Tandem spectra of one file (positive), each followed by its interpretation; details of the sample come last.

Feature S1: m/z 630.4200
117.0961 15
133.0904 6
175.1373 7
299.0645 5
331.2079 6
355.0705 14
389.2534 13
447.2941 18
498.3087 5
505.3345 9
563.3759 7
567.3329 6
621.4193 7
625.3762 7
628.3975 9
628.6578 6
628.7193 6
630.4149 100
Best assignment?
Reads as siloxane background ion. A better scan would help confirm this. Estimated probability 0.93. Retention time: 9.0 min.

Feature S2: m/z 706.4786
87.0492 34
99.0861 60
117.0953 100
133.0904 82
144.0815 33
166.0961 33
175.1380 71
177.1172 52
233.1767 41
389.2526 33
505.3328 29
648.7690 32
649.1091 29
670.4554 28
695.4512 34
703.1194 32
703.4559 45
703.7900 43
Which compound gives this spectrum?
Neutral losses: 2 H2O to 670.4554. By mass alone: 144.0815 C10H10N+. Retention time: 9.0 min.

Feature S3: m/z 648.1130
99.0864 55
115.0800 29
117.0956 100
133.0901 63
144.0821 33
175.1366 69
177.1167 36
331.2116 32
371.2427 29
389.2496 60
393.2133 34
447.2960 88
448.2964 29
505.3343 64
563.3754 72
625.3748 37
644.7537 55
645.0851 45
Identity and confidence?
By mass alone: 144.0821 C10H10N+. Retention time: 9.2 min.

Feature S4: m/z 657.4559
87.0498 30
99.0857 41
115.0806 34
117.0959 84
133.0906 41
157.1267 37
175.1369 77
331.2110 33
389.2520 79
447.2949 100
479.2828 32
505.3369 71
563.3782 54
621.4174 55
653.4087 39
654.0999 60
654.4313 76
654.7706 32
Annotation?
Tentative composition C34H66NaO10+. The call may need more than this one scan. Some main peaks are unassigned, so the spectrum may be mixed. Retention time: 9.6 min.

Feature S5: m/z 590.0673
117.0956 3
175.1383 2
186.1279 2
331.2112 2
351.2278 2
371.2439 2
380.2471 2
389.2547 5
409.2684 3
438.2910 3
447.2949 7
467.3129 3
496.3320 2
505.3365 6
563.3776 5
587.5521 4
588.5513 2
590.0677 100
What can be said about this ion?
Reads as inorganic or metal-containing ion. A better scan would help confirm this. Estimated probability 0.76. Retention time: 10.0 min.

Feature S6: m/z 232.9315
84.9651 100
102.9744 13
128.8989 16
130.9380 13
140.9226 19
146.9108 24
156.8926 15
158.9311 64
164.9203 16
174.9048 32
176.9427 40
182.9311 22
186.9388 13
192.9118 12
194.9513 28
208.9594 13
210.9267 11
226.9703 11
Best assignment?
Reads as inorganic or metal-containing ion. Estimated probability 0.80. Retention time: 12.5 min.

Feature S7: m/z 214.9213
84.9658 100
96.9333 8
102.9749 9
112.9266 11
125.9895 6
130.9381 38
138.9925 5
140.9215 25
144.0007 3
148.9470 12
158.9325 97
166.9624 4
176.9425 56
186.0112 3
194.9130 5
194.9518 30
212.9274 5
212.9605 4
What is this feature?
Reads as inorganic or metal-containing ion. Estimated probability 0.80. Retention time: 12.5 min.

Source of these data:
Species: Mus musculus
MS platform: impact
Study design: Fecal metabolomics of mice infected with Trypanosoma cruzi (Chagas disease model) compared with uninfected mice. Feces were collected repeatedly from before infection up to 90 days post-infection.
Time: day 35 post-infection
Extract: 50% methanol
Treatment: uninfected control
Health: healthy
Infection phase: post
Latitude and longitude as deposited: 32.84 N, 117.26 W
Material: feces
Method: LC-MS C18 positive ESI, maXis Impact
Repository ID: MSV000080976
